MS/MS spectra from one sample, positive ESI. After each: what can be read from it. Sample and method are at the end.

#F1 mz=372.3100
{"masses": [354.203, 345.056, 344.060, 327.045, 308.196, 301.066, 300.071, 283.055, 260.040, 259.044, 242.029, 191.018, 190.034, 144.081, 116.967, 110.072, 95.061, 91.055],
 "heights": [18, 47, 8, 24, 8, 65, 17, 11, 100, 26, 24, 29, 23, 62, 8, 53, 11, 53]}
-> By mass alone: 144.081 C10H10N+, 95.061 C5H7N2+, 91.055 C7H7+. Possible markers: 91.055 (benzyl or tropylium). Formula: undetermined. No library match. Observed at 146 s.

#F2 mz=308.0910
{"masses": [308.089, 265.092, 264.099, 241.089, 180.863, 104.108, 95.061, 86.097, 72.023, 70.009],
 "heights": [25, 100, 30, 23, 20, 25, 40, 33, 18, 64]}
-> By mass alone: 104.108 C5H14NO+, 95.061 C5H7N2+, 86.097 C5H12N+. Possible markers: 104.108 (choline), 86.097 (leucine or isoleucine immonium). Formula: undetermined. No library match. Observed at 146 s.

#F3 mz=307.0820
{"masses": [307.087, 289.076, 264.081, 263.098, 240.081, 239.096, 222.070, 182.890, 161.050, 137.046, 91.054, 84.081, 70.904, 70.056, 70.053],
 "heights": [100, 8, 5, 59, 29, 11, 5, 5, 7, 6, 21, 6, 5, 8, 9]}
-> By mass alone: 91.054 C7H7+, 84.081 C5H10N+. Possible markers: 91.054 (benzyl or tropylium). Formula: undetermined. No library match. Observed at 147 s.

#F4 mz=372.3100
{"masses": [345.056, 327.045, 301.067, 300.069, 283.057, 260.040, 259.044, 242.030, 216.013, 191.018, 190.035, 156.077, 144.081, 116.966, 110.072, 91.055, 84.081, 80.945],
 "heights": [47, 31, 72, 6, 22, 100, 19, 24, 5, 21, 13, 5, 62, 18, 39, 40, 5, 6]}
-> By mass alone: 144.081 C10H10N+, 91.055 C7H7+, 84.081 C5H10N+. Possible markers: 91.055 (benzyl or tropylium). Formula: undetermined. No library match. Observed at 148 s.

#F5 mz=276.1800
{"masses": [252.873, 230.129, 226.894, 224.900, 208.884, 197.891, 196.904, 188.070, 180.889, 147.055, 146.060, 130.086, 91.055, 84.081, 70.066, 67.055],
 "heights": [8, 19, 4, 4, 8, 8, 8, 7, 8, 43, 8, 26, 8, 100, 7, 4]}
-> Reads as inorganic or metal-containing ion. This scan alone may not settle the call. Observed at 145 s.

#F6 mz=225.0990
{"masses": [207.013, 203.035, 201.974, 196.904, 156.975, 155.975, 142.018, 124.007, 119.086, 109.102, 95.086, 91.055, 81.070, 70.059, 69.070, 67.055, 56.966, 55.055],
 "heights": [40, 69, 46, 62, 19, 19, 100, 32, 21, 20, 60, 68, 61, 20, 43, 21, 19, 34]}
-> By mass alone: 119.086 C9H11+, 109.102 C8H13+, 95.086 C7H11+, 91.055 C7H7+, 81.070 C6H9+, 69.070 C5H9+, 67.055 C5H7+, 55.055 C4H7+. Possible markers: 91.055 (benzyl or tropylium). Formula: undetermined. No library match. Observed at 147 s.

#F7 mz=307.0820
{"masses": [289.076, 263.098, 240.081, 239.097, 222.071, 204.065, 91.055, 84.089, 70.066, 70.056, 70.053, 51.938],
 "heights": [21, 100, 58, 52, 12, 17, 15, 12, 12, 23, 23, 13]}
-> By mass alone: 91.055 C7H7+, 70.066 C4H8N+. Formula: undetermined. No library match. Observed at 146 s.

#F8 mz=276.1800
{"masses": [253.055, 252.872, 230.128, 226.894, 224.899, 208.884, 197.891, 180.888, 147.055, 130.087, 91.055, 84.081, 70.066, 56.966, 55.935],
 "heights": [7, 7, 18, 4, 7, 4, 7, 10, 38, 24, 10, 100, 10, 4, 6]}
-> Reads as inorganic or metal-containing ion. This scan alone may not settle the call. Observed at 146 s.

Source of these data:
Organism: Papio
Acquired on: Q Exactive
Preparation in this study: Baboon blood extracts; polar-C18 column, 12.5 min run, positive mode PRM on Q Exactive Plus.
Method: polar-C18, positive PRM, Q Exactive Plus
Material: blood
Title: Massive UTEP BB Pos PRM 04192019
